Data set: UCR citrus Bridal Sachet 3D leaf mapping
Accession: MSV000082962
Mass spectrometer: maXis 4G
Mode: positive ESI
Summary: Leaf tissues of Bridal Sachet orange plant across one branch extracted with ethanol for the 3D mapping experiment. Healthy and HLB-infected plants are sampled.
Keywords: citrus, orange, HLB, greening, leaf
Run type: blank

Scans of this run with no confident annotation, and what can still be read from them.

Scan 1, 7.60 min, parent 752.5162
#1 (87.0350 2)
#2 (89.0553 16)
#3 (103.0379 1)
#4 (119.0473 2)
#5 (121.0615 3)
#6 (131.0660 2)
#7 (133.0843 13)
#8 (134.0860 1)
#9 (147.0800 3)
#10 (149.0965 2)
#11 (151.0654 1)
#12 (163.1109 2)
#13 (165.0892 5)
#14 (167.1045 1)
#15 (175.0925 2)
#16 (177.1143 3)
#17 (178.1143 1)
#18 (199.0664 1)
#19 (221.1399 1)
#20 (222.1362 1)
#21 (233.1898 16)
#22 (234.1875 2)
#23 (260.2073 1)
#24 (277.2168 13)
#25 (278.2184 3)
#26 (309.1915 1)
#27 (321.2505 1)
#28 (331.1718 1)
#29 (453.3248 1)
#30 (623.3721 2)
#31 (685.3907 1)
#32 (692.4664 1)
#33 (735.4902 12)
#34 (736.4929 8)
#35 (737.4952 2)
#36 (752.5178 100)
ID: Ion formula C38H74NO13+; adduct and structure open.
Peak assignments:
- 752.5178 = precursor
- 735.4902 = C38H71O13+ loss of NH3
- 331.1718 = C16H27O7+
- 309.1915 = C14H29O7+
- 277.2168 = C18H29O2+
- 167.1045 = C10H15O2+
- 165.0892 = C10H13O2+
- 163.1109 = C11H15O+
- 149.0965 = C10H13O+
- 147.0800 = C10H11O+
- 119.0473 = C8H7O+
- 103.0379 = C4H7O3+

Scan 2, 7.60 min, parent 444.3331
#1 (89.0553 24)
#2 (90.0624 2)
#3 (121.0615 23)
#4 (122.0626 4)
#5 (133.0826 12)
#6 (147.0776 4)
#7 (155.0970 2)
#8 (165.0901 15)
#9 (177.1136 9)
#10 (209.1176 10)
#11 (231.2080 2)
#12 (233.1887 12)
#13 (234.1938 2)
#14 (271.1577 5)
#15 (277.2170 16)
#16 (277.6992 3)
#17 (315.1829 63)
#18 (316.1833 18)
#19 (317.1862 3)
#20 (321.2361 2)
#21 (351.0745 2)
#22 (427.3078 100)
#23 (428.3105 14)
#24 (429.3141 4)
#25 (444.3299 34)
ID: Ion formula C24H46NO6+; adduct and structure open. A better scan would help confirm this.

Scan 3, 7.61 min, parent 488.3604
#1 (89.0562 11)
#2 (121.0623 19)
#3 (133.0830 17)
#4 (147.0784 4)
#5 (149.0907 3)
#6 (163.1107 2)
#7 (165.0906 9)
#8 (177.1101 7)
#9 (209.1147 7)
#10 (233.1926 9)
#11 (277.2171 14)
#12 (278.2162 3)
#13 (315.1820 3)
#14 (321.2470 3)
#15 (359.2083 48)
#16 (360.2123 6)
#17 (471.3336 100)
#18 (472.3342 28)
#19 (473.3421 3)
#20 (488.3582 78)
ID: [M+NH4]+ of C26H46O7, probably CC(C)(C)CC(C)(C)c1ccc(OCCOCCOCCOCCOCCOCCO)cc1. Class: Benzene and substituted derivatives.
Structure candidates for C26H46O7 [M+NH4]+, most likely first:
- CC(C)(C)CC(C)(C)c1ccc(OCCOCCOCCOCCOCCOCCO)cc1: 0.76
- not listed: 0.24
Peak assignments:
- 488.3582 = precursor
- 471.3336 = C26H47O7+ loss of NH3
- 359.2083 = C18H31O7+ loss of C8H19N
- 209.1147 = C12H17O3+
- 165.0906 = C10H13O2+

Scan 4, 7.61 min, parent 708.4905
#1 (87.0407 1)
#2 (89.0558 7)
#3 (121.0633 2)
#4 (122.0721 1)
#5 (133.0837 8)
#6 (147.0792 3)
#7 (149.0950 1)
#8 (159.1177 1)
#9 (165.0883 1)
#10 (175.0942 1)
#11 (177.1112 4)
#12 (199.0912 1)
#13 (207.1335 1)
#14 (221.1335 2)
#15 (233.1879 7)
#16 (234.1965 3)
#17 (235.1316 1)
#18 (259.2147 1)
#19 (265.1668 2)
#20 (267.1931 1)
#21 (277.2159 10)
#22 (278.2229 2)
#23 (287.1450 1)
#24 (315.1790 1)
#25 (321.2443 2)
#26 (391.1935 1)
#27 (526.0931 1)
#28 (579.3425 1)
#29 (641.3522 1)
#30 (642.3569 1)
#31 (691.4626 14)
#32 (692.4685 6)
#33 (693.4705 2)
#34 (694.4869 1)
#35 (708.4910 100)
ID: Tentatively Octoxynol-11, CC(C)(C)CC(C)(C)c1ccc(OCCOCCOCCOCCOCCOCCOCCOCCOCCOCCOCCO)cc1 (C36H66O12, [M+NH4]+).
Structure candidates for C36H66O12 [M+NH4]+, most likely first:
- Octoxynol-11, CC(C)(C)CC(C)(C)c1ccc(OCCOCCOCCOCCOCCOCCOCCOCCOCCOCCOCCO)cc1: 0.51
- CCCCCCCCc1ccc(OCCOCCOCCOCCOCCOCCOCCOCCOCCOCCOCCO)cc1: 0.11
- not listed: 0.38
Peak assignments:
- 708.4910 = precursor
- 691.4626 = C36H67O12+ loss of NH3
- 391.1935 = C18H31O9+
- 315.1790 = C16H27O6+
- 287.1450 = C14H23O6+
- 277.2159 = C18H29O2+
- 267.1931 = C16H27O3+
- 235.1316 = C14H19O3+
- 221.1335 = C17H17+
- 175.0942 = C8H15O4+
- 159.1177 = C12H15+
- 149.0950 = C10H13O+
- 147.0792 = C10H11O+

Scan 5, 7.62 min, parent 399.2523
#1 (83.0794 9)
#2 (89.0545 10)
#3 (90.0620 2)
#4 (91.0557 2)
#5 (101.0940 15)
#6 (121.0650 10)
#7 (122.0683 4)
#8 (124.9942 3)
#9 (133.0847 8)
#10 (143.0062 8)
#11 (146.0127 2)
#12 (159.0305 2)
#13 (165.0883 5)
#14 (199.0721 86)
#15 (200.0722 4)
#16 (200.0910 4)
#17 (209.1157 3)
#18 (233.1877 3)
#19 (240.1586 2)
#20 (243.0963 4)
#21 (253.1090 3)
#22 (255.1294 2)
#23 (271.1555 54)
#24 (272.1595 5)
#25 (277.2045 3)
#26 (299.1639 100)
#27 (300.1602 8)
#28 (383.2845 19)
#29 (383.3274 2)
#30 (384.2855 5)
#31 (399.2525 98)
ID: [M+H]+ of C18H39O7P, probably Tri(butoxyethyl)phosphate, CCCCOCCOP(=O)(OCCOCCCC)OCCOCCCC.

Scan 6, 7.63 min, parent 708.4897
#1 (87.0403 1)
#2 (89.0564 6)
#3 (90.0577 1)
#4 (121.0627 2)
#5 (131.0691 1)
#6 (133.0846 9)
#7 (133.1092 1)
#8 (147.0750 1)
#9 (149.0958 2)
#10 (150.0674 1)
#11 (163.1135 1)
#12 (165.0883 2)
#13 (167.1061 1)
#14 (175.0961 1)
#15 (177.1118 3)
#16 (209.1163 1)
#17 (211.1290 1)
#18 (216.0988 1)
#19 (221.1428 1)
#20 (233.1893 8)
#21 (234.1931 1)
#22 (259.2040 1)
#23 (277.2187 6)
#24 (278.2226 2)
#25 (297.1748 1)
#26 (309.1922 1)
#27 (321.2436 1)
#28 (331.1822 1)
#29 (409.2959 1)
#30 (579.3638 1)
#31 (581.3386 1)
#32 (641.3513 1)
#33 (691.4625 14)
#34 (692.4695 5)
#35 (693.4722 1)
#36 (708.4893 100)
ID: Tentatively Octoxynol-11, CC(C)(C)CC(C)(C)c1ccc(OCCOCCOCCOCCOCCOCCOCCOCCOCCOCCOCCO)cc1 (C36H66O12, [M+NH4]+).
Structure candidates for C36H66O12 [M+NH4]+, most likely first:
- Octoxynol-11, CC(C)(C)CC(C)(C)c1ccc(OCCOCCOCCOCCOCCOCCOCCOCCOCCOCCOCCO)cc1: 0.51
- CCCCCCCCc1ccc(OCCOCCOCCOCCOCCOCCOCCOCCOCCOCCOCCO)cc1: 0.11
- not listed: 0.38
Peak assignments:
- 708.4893 = precursor
- 691.4625 = C36H67O12+ loss of NH3
- 259.2040 = C18H27O+
- 209.1163 = C12H17O3+
- 175.0961 = C8H15O4+
- 167.1061 = C10H15O2+
- 149.0958 = C10H13O+
- 131.0691 = C6H11O3+

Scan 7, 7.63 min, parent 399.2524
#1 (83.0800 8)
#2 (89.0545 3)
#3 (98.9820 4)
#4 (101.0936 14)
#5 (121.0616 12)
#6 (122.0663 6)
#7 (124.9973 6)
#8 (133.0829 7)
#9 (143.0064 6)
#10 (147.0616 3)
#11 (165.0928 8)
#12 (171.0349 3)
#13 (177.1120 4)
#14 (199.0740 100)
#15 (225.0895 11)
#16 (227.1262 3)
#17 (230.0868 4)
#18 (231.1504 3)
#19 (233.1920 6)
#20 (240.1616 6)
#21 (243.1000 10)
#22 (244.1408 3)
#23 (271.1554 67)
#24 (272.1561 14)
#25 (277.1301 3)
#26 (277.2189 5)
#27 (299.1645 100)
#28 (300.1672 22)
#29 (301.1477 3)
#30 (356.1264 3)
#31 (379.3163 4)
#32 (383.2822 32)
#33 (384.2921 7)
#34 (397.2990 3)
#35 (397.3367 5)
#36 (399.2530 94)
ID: [M+H]+ of C18H39O7P, probably Tri(butoxyethyl)phosphate, CCCCOCCOP(=O)(OCCOCCCC)OCCOCCCC.

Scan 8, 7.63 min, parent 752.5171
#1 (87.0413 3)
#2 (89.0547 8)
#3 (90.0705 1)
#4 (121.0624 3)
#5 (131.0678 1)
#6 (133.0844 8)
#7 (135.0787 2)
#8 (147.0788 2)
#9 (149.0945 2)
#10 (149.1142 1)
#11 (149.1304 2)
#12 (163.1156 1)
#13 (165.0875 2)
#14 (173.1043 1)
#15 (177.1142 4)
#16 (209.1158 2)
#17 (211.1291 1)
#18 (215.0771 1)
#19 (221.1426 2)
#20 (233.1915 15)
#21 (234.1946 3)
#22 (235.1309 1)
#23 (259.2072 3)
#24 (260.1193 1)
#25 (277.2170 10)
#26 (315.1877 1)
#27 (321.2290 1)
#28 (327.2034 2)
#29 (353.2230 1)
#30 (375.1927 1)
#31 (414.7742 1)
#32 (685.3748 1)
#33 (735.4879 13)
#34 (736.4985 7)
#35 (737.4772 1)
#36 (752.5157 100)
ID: Ion formula C38H74NO13+; adduct and structure open. A better scan would help confirm this.
Peak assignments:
- 752.5157 = precursor
- 735.4879 = C38H71O13+ loss of NH3
- 375.1927 = C25H27O3+
- 353.2230 = C27H29+
- 277.2170 = C18H29O2+
- 259.2072 = C18H27O+
- 235.1309 = C14H19O3+
- 215.0771 = C6H15O8+
- 209.1158 = C12H17O3+
- 149.1304 = C11H17+
- 149.0945 = C10H13O+
- 147.0788 = C10H11O+
- 135.0787 = C9H11O+

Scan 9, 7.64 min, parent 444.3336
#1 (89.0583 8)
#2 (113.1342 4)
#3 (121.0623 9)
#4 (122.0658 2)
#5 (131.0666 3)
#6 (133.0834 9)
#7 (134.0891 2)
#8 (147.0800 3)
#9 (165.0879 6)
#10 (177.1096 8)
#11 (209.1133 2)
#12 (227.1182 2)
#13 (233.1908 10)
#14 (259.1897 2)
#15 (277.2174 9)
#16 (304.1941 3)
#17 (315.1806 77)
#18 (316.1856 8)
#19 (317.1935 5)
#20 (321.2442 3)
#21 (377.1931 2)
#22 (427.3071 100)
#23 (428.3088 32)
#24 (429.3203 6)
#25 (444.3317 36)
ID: [M+NH4]+ of C24H42O6, probably CC(C)(C)CC(C)(C)c1ccc(OCCOCCOCCOCCOCCO)cc1. Class: Benzene and substituted derivatives.
Structure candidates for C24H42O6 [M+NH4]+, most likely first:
- CC(C)(C)CC(C)(C)c1ccc(OCCOCCOCCOCCOCCO)cc1: 0.74
- CCCCCC(C)(C)c1ccc(OCCOCCOCCOCCOCCO)cc1: 0.05
- not listed: 0.21
Peak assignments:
- 444.3317 = precursor
- 427.3071 = C24H43O6+ loss of NH3
- 317.1935 = C16H29O6+ loss of C8H17N
- 315.1806 = C16H27O6+ loss of C8H19N

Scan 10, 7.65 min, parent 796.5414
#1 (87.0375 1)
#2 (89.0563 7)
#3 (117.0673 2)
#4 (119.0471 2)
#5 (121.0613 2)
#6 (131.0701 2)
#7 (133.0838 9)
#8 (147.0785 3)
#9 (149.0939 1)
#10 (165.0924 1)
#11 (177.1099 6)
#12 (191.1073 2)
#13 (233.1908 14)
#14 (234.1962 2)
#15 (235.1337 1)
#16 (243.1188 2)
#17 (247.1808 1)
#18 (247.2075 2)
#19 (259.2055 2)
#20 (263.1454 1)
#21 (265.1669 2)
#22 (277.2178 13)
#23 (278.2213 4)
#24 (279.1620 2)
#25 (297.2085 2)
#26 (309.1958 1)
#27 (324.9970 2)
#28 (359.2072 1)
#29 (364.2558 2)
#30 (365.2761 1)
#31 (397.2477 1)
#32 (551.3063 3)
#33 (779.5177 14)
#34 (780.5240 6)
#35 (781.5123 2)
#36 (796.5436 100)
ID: Tentatively Triton X-100.13, CC(C)(C)CC(C)(C)c1ccc(OCCOCCOCCOCCOCCOCCOCCOCCOCCOCCOCCOCCOCCO)cc1 or a related isomer (C40H74O14, [M+NH4]+).
Structure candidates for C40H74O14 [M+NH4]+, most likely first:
- Triton X-100.13, CC(C)(C)CC(C)(C)c1ccc(OCCOCCOCCOCCOCCOCCOCCOCCOCCOCCOCCOCCOCCO)cc1: 0.32
- CCCCCCCCc1ccc(OCCOCCOCCOCCOCCOCCOCCOCCOCCOCCOCCOCCOCCO)cc1: 0.11
- not listed: 0.57
Peak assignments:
- 796.5436 = precursor
- 779.5177 = C40H75O14+ loss of NH3
- 551.3063 = C26H47O12+
- 397.2477 = C29H33O+
- 359.2072 = C18H31O7+
- 277.2178 = C18H29O2+
- 263.1454 = C12H23O6+
- 259.2055 = C18H27O+
- 235.1337 = C14H19O3+
- 191.1073 = C12H15O2+
- 147.0785 = C10H11O+
- 131.0701 = C6H11O3+

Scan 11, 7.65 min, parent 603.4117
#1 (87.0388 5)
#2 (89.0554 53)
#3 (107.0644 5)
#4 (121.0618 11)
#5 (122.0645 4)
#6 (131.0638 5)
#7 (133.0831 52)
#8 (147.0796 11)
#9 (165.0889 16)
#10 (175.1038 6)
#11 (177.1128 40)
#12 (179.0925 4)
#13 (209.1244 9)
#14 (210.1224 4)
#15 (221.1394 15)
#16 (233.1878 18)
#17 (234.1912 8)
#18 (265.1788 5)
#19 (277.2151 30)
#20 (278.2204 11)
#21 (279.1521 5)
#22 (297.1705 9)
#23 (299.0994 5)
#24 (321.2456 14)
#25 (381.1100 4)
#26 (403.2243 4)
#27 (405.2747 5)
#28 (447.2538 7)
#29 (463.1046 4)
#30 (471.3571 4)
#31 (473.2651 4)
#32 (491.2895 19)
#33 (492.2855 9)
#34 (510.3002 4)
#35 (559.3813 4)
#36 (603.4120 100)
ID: Ion formula C32H59O10+; adduct and structure open. A better scan would help confirm this.

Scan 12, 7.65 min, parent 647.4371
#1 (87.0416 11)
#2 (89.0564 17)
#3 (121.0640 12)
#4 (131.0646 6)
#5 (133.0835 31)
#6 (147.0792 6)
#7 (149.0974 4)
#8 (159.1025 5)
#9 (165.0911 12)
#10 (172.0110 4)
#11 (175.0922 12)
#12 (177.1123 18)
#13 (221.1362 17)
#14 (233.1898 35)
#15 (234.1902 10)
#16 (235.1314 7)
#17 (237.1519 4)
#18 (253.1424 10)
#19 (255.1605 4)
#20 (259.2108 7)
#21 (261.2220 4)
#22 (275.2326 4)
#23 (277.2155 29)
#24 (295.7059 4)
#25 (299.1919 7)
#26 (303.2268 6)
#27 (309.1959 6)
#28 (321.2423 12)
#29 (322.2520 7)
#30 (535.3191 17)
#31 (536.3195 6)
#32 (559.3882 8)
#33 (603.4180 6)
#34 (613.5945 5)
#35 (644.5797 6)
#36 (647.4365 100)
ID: Tentatively Oxtoxynol-10, CC(C)(C)CC(C)(C)c1ccc(OCCOCCOCCOCCOCCOCCOCCOCCOCCOCCO)cc1 or a related isomer (C34H62O11, [M+H]+). A better scan would help confirm this.
Structure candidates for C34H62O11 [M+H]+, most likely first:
- Oxtoxynol-10, CC(C)(C)CC(C)(C)c1ccc(OCCOCCOCCOCCOCCOCCOCCOCCOCCOCCO)cc1: 0.15
- not listed: 0.85
Peak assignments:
- 647.4365 = precursor
- 321.2423 = C20H33O3+
- 277.2155 = C18H29O2+
- 261.2220 = C18H29O+
- 255.1605 = C14H23O4+
- 253.1424 = C14H21O4+
- 235.1314 = C14H19O3+
- 221.1362 = C10H21O5+
- 165.0911 = C10H13O2+
- 159.1025 = C8H15O3+
- 147.0792 = C10H11O+

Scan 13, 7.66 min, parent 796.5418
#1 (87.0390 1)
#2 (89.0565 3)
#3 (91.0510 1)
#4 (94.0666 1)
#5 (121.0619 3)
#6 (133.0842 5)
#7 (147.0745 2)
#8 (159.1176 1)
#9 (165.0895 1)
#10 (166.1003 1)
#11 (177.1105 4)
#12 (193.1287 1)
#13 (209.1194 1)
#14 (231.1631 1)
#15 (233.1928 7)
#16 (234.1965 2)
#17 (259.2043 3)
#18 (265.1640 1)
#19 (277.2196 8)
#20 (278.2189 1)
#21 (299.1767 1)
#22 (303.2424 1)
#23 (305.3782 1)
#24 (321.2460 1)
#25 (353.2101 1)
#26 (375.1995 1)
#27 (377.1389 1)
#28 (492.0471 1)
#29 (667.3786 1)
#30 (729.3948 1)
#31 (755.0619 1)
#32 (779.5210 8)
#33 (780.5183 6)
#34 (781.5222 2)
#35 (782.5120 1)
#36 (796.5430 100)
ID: Ion formula probably C40H78NO14+. A better scan would help confirm this.

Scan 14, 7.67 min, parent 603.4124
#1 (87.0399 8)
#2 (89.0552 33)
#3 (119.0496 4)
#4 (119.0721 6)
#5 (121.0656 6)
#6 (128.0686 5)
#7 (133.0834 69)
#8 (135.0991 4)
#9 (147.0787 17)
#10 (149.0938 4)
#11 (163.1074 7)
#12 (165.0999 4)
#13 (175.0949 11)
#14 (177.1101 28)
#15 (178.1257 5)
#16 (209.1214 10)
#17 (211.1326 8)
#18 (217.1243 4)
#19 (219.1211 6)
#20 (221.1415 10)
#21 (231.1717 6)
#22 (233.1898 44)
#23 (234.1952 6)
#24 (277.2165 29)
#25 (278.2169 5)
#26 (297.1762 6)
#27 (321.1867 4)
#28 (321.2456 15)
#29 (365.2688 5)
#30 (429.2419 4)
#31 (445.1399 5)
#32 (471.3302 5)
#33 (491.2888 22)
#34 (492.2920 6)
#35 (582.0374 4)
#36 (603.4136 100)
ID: Ion formula C32H59O10+; adduct and structure open. A better scan would help confirm this.

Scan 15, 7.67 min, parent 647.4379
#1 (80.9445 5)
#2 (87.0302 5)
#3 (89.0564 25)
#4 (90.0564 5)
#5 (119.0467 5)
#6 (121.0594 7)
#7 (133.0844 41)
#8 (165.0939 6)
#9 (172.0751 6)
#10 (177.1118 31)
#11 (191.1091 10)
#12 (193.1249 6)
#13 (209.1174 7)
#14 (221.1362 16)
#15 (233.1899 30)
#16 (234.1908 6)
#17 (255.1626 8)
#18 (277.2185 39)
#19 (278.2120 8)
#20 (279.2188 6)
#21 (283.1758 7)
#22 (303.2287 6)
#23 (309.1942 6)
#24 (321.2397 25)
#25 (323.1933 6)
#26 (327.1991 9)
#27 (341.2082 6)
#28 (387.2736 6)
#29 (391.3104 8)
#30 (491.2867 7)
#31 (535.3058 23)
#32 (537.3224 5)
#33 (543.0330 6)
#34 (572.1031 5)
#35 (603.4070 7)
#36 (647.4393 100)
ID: Ion formula probably C34H63O11+.
Structure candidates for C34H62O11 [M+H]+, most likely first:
- Oxtoxynol-10, CC(C)(C)CC(C)(C)c1ccc(OCCOCCOCCOCCOCCOCCOCCOCCOCCOCCO)cc1: 0.13
- CC(C)(C)c1ccc(OCCOCCOCCOCCOCCOCCOCCOCCOCCOCCO)c(C(C)(C)C)c1: 0.10
- CCCCCCCCc1ccc(OCCOCCOCCOCCOCCOCCOCCOCCOCCOCCO)cc1: 0.04
- CCCCCCCCc1ccc(C(O)COCCOCCOCCOCCOCCOCCOCCOCCOCCO)cc1: 0.03
- not listed: 0.70
Peak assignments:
- 647.4393 = precursor
- 603.4070 = C32H59O10+ loss of C2H4O
- 537.3224 = C26H49O11+ loss of C8H14
- 535.3058 = C26H47O11+ loss of C8H16
- 491.2867 = C24H43O10+ loss of C10H20O
- 387.2736 = C21H39O6+
- 341.2082 = C22H29O3+
- 327.1991 = C14H31O8+
- 321.2397 = C20H33O3+
- 303.2287 = C20H31O2+
- 283.1758 = C12H27O7+
- 221.1362 = C10H21O5+
- 209.1174 = C12H17O3+

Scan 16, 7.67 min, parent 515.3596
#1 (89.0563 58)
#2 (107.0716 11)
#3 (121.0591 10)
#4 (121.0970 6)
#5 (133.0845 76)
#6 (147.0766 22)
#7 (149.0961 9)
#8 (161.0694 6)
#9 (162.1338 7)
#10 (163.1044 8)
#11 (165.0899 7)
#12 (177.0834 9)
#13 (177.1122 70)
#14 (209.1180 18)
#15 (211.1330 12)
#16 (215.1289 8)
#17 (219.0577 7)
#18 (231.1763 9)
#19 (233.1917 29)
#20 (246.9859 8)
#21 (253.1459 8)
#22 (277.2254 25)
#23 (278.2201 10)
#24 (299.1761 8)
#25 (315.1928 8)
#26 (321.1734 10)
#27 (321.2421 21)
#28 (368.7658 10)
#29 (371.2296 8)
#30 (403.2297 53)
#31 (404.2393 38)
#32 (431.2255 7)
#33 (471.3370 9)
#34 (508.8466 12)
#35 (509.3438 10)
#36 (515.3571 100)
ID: Ion C28H51O8+, likely [M+H]+ of C28H50O8; structure open. A better scan would help confirm this.
Structure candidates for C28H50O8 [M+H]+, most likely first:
- CC(C)(C)CC(C)(C)c1ccc(OCCOCCOCCOCCOCCOCCOCCO)cc1: 0.21
- CCCCCCCCc1ccc(OCCOCCOCCOCCOCCOCCOCCO)cc1: 0.17
- CCCCCC(C)(C)c1ccc(OCCOCCOCCOCCOCCOCCOCCO)cc1: 0.05
- not listed: 0.57
Peak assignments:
- 515.3571 = precursor
- 403.2297 = C20H35O8+ loss of C8H16
- 321.2421 = C20H33O3+ loss of C8H18O5
- 215.1289 = C11H19O4+
- 211.1330 = C12H19O3+
- 209.1180 = C12H17O3+
- 165.0899 = C10H13O2+
- 149.0961 = C10H13O+
